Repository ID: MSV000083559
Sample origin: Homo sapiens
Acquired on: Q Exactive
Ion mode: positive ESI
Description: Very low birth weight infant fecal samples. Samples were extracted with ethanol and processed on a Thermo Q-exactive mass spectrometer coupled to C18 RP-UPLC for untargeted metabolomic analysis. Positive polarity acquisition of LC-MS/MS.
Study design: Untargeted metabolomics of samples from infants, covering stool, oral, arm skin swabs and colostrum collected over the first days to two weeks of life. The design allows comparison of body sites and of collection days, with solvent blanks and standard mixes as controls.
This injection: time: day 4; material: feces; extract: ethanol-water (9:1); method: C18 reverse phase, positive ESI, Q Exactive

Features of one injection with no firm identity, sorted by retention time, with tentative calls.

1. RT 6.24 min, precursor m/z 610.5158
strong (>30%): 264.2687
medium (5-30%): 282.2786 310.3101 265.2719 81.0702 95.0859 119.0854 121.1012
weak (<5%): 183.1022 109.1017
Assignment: By mass alone: 121.1012 C9H13+, 119.0854 C9H11+, 95.0859 C7H11+, 81.0702 C6H9+. No formula scored well. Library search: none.

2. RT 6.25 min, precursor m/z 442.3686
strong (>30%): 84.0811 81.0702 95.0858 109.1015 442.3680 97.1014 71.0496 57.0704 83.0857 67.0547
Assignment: Likely formula C29H47NO2 ([M+H]+, ion C29H48NO2+). This scan alone may not settle the call. Confidence 0.76.
Chance of each structure for C29H47NO2 [M+H]+: COC1CCC2(C)C(CCC3C4CCC5(CC(C)=C4CC32)OC2CC(C)CNC2C5C)C1 (0.12); CC(CC1CCCCN(C)C1=O)C1CCC2C3CC=C4CC(O)CCC4(C)C3CCC12C (0.08); CCN1CCCC(CC(C)C2CCC3C4CC=C5CC(O)CCC5(C)C4CCC23C)C1=O (0.05); CC1=C2CC3C(CCC4CC(C)CCC43C)C2CCC2(C1)OC1CC(C)CN(O)C1C2C (0.03); something else (0.72)

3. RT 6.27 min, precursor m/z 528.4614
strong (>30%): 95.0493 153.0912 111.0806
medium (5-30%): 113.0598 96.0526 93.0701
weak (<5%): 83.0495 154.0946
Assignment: Ion formula probably C31H62NO5+. Another ion of the same compound would help confirm this. Confidence 0.59.

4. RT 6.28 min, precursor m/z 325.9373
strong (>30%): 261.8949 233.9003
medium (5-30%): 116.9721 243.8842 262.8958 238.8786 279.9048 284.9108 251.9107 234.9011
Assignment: Reads as inorganic or metal-containing ion. Confidence 0.80.

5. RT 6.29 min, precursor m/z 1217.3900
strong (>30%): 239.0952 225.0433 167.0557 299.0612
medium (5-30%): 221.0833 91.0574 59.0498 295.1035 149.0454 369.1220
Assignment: Reads as siloxane background ion. Confidence 0.95.

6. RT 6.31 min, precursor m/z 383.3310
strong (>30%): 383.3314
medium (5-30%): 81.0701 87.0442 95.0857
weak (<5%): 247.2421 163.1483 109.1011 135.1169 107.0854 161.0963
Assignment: Fragment formulas: 247.2421 C18H31+, 163.1483 C12H19+, 95.0857 C7H11+, 81.0701 C6H9+. [M+H]+ of C27H42O; a weak lead is 3,5-cholestadien-7-one, CC(C)CCCC(C)C1CCC2C3C(=O)C=C4C=CCCC4(C)C3CCC12C or something close to it. Confidence 0.51.
Chance of each structure for C27H42O [M+H]+: 3,5-cholestadien-7-one, CC(C)CCCC(C)C1CCC2C3C(=O)C=C4C=CCCC4(C)C3CCC12C (0.41); CC(C)CCCC(C)C1CCC2C3=CC=C4CC(=O)CCC4(C)C3CCC21C (0.20); CC(C)CCCC(C)C1CCC2C3=CC(=O)C4CC=CCC4(C)C3CCC21C (0.06); something else (0.33)

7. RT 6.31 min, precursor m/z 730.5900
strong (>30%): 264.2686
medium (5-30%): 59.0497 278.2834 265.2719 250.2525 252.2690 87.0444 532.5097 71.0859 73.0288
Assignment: By mass alone: 87.0444 C4H7O2+, 73.0288 C3H5O2+, 71.0859 C5H11+, 59.0497 C3H7O+. Candidate ion formulas, none certain: C45H81NO4P+ (score 0.09, explains 87%). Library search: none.

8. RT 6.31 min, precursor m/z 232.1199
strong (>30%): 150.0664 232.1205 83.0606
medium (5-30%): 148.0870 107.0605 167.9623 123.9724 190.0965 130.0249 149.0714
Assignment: Main product ions: 150.0664 C7H8N3O+, 83.0606 C4H7N2+. Likely formula C11H13N5O ([M+H]+, ion C11H14N5O+). Confidence 0.83.

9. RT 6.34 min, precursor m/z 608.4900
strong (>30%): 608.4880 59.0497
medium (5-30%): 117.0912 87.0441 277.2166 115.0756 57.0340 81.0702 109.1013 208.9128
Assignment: Candidate ion formulas, none certain: C36H66NO6+ (score 0.83, explains 77%). If C36H66NO6+: peaks explained: 277.2166 C18H29O2+, 117.0912 C6H13O2+, 115.0756 C6H11O2+, 87.0441 C4H7O2+, 59.0497 C3H7O+, 57.0340 C3H5O+. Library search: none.

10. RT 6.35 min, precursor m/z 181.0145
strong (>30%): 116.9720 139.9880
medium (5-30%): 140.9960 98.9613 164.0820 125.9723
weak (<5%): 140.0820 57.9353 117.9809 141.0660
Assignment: Probably not a sample metabolite as such: nickel adduct ion, NiC6H9N3+. Confidence 0.54.

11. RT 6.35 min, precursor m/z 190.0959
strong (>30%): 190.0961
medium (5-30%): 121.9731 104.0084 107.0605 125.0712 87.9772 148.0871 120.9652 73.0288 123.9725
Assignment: By mass alone: 125.0712 C6H9N2O+, 107.0605 C6H7N2+. No formula scored well. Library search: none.

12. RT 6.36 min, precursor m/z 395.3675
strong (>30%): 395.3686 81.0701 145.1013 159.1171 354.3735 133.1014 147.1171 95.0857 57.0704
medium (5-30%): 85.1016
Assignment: Peaks explained: 159.1171 C12H15+, 147.1171 C11H15+, 145.1013 C11H13+, 133.1014 C10H13+, 95.0857 C7H11+, 81.0701 C6H9+. Ion formula probably C29H47+. Confidence 0.57.

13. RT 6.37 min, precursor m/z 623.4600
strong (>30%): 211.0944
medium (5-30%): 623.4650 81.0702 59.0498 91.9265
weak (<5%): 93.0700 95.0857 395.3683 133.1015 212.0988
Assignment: By mass alone: 81.0702 C6H9+, 59.0498 C3H7O+. No formula scored well. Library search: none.

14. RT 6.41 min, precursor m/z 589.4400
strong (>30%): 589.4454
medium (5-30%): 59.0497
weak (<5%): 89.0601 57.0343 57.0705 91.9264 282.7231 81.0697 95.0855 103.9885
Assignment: By mass alone: 95.0855 C7H11+, 89.0601 C4H9O2+, 81.0697 C6H9+, 59.0497 C3H7O+, 57.0705 C4H9+, 57.0343 C3H5O+. No formula scored well. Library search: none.

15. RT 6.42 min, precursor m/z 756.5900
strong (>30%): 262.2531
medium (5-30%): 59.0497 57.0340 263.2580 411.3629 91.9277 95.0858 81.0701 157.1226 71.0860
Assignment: Fragments: 411.3629 C29H47O+, 262.2531 C18H32N+, 95.0858 C7H11+, 81.0701 C6H9+, 59.0497 C3H7O+, 57.0340 C3H5O+. Tentatively the lipid PE O-38:3 (C43H82NO7P, [M+H]+). Confidence 0.51.

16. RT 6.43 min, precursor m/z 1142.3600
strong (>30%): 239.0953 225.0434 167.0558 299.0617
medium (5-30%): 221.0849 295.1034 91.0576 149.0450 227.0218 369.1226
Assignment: Reads as siloxane background ion. Confidence 0.95.

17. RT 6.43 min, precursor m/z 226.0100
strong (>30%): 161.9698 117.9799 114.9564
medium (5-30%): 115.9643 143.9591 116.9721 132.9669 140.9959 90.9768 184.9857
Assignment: Reads as inorganic or metal-containing ion. Confidence 0.80.

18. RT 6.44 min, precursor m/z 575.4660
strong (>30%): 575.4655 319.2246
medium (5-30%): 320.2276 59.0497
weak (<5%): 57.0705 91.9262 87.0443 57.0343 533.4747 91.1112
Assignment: Likely formula C34H64O5 ([M+Na]+, ion C34H64NaO5+). Another ion of the same compound would help confirm this. Confidence 0.82.

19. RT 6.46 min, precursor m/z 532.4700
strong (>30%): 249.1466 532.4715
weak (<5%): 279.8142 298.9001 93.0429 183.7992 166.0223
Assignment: Tentatively the lipid Cer 32:1;O2 (C32H63NO3, [M+Na]+). Another ion of the same compound would help confirm this. Confidence 0.57.

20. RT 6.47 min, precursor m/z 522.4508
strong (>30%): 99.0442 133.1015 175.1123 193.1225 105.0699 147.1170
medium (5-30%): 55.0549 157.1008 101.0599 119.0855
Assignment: Candidate ion formulas, none certain: C32H60NO4+ (score 0.66, explains 89%). If C32H60NO4+: assigned ions: 133.1015 C10H13+, 99.0442 C5H7O2+. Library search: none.

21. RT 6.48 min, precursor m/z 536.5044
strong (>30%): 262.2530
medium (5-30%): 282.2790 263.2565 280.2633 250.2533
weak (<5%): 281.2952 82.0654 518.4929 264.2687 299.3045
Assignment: Fragments: 282.2790 C18H36NO+, 280.2633 C18H34NO+, 262.2530 C18H32N+. Tentatively the lipid Cer 34:2;O2 (C34H65NO3, [M+H]+). Confidence 0.53.

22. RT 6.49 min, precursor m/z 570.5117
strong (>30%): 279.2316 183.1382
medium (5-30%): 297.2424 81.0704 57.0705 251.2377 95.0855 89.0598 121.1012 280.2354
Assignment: Fragments: 279.2316 C18H31O2+, 183.1382 C11H19O2+. Likely formula C34H64O5 ([M+NH4]+, ion C34H68NO5+). Confidence 0.89.

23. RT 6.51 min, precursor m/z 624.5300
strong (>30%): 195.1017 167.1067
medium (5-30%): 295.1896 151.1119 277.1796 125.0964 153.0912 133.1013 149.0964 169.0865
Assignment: By mass alone: 149.0964 C10H13O+, 133.1013 C10H13+, 125.0964 C8H13O+. No formula scored well. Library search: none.

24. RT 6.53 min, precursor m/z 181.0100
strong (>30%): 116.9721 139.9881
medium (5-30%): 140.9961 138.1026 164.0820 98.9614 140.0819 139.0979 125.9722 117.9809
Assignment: No formula scored well. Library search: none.

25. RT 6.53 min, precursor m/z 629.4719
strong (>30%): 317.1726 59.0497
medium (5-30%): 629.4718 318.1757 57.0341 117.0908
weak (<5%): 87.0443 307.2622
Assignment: By mass alone: 59.0497 C3H7O+, 57.0341 C3H5O+. No formula scored well. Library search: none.

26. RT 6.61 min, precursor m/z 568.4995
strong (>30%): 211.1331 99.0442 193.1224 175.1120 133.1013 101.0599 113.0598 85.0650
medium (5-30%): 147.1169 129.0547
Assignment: By mass alone: 147.1169 C11H15+, 133.1013 C10H13+, 101.0599 C5H9O2+, 85.0650 C5H9O+. No formula scored well. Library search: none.

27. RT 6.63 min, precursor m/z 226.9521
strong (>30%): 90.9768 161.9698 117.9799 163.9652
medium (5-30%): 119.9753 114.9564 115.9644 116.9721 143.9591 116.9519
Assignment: Reads as inorganic or metal-containing ion. Confidence 0.80.

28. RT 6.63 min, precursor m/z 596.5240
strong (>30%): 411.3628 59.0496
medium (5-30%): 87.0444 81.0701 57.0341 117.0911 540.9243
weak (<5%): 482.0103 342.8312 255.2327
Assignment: Ion formula probably C36H70NO5+. This scan alone may not settle the call. Some main peaks are unassigned, so the spectrum may be mixed.

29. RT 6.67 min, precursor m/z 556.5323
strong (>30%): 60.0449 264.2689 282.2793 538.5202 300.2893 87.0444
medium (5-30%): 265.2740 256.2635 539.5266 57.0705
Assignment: Losses from the precursor: H2O to 538.5202. Probably Cer 34:0;O3, C34H69NO4, as [M+H]+. Confidence 0.70.

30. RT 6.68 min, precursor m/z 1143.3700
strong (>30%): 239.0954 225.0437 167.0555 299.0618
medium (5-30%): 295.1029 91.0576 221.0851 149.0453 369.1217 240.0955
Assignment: Reads as siloxane background ion. Confidence 0.95.
